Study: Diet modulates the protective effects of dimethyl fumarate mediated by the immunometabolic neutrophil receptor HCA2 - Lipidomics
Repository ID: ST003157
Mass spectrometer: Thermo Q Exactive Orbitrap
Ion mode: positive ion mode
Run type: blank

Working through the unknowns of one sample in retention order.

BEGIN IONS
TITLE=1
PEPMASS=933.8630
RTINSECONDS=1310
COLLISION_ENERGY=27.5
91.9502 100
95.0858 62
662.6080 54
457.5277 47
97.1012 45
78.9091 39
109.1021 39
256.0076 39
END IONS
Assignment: Best ion formula, uncertain: C59H114NO6+. What was isolated is the M+1 isotope of that ion.

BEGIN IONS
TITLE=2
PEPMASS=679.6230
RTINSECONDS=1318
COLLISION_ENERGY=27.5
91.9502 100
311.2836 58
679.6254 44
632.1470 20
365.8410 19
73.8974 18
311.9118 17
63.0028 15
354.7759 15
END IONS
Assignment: Reads as inorganic or metal-containing ion. Estimated probability 0.65.

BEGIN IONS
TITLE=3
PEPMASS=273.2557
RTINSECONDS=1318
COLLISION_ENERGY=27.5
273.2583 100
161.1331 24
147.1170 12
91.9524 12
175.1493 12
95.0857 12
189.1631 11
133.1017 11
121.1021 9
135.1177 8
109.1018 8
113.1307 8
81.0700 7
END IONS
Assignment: Main product ions: 189.1631 C14H21+, 175.1493 C13H19+, 161.1331 C12H17+, 147.1170 C11H15+, 133.1017 C10H13+, 95.0857 C7H11+. Best ion formula, uncertain: C20H33+. Estimated probability 0.74.
Chance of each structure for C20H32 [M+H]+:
- alpha-camphorene, C=C(CCC=C(C)C)C1CC=C(CCC=C(C)C)CC1, p=0.13
- Spiroalbatene, CC1=CCC2C3C(C(C)C)CCC(C)C34CCC2(C)C14, p=0.05
- CC1=CCC23CCC4C(C)(C)CCCC4(C)C2CCC13, p=0.04
- not listed, p=0.78
